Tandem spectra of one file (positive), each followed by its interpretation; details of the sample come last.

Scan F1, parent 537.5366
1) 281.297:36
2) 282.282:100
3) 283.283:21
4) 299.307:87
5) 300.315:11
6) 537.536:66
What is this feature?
Composition C34H69N2O2+; not identified further. This scan alone may not settle the call. RT = 7.5 min

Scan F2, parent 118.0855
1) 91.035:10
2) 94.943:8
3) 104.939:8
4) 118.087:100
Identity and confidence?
Ion formula probably C5H12NO2+. This scan alone may not settle the call. RT = 5.7 min

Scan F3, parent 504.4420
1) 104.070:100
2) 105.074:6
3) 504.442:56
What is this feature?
Low-mass fragments fit 104.070 C4H10NO2+. Candidate ion formulas, none certain: C32H58NO3+ 0.40; C29H62NO3S+ 0.10. RT = 6.9 min

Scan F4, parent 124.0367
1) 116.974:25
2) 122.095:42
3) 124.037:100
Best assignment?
Ion formula probably C4H7NNaO2+. This scan alone may not settle the call. RT = 7.2 min

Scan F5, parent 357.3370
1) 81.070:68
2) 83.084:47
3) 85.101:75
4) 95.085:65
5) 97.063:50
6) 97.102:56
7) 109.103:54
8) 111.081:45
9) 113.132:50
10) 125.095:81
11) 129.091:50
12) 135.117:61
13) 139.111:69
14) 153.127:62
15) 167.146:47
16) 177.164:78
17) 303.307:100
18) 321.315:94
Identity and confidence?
Likely formula C22H44O3 ([M+H]+, ion C22H45O3+). RT = 6.9 min.
Peak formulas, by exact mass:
  321.315 = C22H41O+ loss of 2 H2O
  177.164 = C13H21+
  153.127 = C10H17O+
  139.111 = C9H15O+
  135.117 = C10H15+
  129.091 = C7H13O2+
  125.095 = C8H13O+
  113.132 = C8H17+
  111.081 = C7H11O+
  97.102 = C7H13+
  95.085 = C7H11+
  85.101 = C6H13+
  83.084 = C6H11+
  81.070 = C6H9+

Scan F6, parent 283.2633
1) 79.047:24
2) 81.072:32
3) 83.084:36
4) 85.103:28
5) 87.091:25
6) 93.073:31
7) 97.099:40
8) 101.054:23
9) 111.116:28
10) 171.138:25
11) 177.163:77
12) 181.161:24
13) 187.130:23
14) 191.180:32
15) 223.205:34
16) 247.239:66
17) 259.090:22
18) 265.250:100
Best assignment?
Composition C18H35O2+; not identified further. Much of the strong signal is not assigned to this ion. RT = 7.0 min

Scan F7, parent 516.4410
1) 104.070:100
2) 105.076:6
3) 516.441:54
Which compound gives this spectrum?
Ion formula probably C33H58NO3+. RT = 6.7 min.
Peak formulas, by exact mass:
  516.441 = C33H58NO3+ (precursor)
  104.070 = C4H10NO2+

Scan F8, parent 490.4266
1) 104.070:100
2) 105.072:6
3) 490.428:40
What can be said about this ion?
Low-mass fragments fit 104.070 C4H10NO2+. Candidate ion formulas, none certain: C31H56NO3+ 0.61. RT = 6.5 min

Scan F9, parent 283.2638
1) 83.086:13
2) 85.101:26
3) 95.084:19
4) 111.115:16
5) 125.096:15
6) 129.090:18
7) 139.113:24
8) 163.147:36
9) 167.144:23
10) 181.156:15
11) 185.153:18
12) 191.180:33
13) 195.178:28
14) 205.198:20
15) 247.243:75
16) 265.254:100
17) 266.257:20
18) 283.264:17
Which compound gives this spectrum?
Composition C18H35O2+; not identified further. This scan alone may not settle the call. RT = 7.0 min

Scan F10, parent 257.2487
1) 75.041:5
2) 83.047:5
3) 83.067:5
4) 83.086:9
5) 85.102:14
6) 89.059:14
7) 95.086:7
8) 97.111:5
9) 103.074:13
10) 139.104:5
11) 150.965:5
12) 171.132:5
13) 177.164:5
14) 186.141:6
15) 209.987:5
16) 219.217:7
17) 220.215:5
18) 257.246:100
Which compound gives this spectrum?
Likely formula C16H32O2 ([M+H]+, ion C16H33O2+). RT = 6.8 min

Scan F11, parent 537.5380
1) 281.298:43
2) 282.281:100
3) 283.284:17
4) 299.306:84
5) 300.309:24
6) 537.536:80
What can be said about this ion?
Composition C34H69N2O2+; not identified further. This scan alone may not settle the call. RT = 7.5 min

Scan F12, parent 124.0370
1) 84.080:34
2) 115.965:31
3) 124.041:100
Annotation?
Ion formula probably C4H7NNaO2+. This scan alone may not settle the call. RT = 7.7 min

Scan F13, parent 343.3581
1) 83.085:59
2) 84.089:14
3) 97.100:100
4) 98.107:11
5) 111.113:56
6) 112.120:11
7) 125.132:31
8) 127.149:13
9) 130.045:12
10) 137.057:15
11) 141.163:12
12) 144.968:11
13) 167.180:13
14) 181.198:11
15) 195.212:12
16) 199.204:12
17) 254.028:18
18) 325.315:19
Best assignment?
Likely formula C22H46O2 ([M+H]+, ion C22H47O2+). Class: Fatty Acyls. This scan alone may not settle the call. RT = 7.3 min.
Peak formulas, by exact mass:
  199.204 = C13H27O+
  167.180 = C12H23+
  141.163 = C10H21+
  127.149 = C9H19+
  125.132 = C9H17+
  97.100 = C7H13+
  83.085 = C6H11+

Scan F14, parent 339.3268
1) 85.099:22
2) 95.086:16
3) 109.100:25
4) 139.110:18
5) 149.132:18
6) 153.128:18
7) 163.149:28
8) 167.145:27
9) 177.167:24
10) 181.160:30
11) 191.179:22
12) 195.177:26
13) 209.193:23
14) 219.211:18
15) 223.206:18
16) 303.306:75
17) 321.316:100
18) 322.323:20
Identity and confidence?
Likely the lipid FA 22:1 (C22H42O2, [M+H]+). RT = 6.8 min.
Peak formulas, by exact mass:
  321.316 = C22H41O+ loss of H2O
  303.306 = C22H39+ loss of 2 H2O
  223.206 = C15H27O+
  163.149 = C12H19+
  153.128 = C10H17O+
  149.132 = C11H17+
  109.100 = C8H13+
  95.086 = C7H11+

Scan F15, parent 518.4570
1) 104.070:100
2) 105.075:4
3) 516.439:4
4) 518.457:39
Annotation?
Low-mass fragments fit 104.070 C4H10NO2+. Candidate ion formulas, none certain: C33H60NO3+ 0.69. The first would be C33H59NO3 as [M+H]+. RT = 7.2 min

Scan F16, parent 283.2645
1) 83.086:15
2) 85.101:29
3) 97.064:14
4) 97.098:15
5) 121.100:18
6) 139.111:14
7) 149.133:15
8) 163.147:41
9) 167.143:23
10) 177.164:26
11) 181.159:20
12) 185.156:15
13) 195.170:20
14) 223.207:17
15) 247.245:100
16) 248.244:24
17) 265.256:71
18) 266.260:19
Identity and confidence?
Composition C18H35O2+; not identified further. RT = 7.0 min

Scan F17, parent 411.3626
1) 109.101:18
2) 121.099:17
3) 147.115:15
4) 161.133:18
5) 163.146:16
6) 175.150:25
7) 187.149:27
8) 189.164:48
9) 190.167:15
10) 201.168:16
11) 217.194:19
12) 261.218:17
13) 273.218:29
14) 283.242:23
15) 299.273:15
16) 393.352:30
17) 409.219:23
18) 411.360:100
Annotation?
Composition C29H47O+; not identified further. RT = 6.5 min

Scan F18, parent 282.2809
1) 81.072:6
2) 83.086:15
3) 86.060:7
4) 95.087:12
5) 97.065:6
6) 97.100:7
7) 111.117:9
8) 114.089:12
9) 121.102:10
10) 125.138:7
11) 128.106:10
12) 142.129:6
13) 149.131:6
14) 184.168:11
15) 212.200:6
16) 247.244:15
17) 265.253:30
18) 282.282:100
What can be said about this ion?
Precursor loses NH3 to 265.253, H2O + NH3 to 247.244. Low-mass fragments fit 111.117 C8H15+, 97.065 C6H9O+, 83.086 C6H11+. RT = 6.3 min

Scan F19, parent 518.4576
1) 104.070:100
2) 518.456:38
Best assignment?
Low-mass fragments fit 104.070 C4H10NO2+. Candidate ion formulas, none certain: C33H60NO3+ 0.68. The first would be C33H59NO3 as [M+H]+. RT = 7.2 min

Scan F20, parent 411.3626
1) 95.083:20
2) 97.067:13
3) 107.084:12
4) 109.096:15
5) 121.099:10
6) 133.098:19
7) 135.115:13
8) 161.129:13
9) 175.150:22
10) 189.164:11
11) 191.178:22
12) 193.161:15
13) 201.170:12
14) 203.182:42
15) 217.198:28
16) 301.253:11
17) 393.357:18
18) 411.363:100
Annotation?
Composition C29H47O+; not identified further. Much of the strong signal is not assigned to this ion. RT = 6.5 min

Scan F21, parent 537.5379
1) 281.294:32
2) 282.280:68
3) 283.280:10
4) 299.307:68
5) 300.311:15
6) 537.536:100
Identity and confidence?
Tentatively N-[2-(hexadecanoylamino)ethyl]hexadecanamide, CCCCCCCCCCCCCCCC(=O)NCCNC(=O)CCCCCCCCCCCCCCC or a related isomer (C34H68N2O2, [M+H]+). Class: Fatty Acyls. RT = 7.5 min.
Peak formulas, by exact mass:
  537.536 = C34H69N2O2+ (precursor)
  299.307 = C18H39N2O+
  282.280 = C18H36NO+
  281.294 = C18H37N2+
Candidates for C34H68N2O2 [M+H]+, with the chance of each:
  N-[2-(hexadecanoylamino)ethyl]hexadecanamide, CCCCCCCCCCCCCCCC(=O)NCCNC(=O)CCCCCCCCCCCCCCC 0.65
  something else 0.35

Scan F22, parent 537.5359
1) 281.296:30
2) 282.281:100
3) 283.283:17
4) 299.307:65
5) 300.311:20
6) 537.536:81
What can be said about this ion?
Composition C34H69N2O2+; not identified further. This scan alone may not settle the call. RT = 7.4 min

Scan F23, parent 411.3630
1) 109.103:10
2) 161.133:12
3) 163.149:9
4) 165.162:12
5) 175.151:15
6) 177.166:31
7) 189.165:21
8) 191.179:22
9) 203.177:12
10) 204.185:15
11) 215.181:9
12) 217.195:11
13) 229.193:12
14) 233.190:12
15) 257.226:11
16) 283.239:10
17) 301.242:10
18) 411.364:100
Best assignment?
Composition C29H47O+; not identified further. This scan alone may not settle the call. RT = 6.5 min

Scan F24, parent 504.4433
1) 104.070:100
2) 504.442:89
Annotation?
Low-mass fragments fit 104.070 C4H10NO2+. Candidate ion formulas, none certain: C32H58NO3+ 0.44. RT = 6.9 min

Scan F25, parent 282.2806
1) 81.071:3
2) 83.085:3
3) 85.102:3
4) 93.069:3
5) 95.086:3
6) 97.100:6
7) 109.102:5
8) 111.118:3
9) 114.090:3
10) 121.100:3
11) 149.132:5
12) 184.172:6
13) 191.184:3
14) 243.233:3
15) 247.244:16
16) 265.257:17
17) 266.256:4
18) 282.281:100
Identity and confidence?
Precursor loses H2O + NH3 to 247.244. Low-mass fragments fit 109.102 C8H13+, 95.086 C7H11+, 81.071 C6H9+. RT = 6.4 min
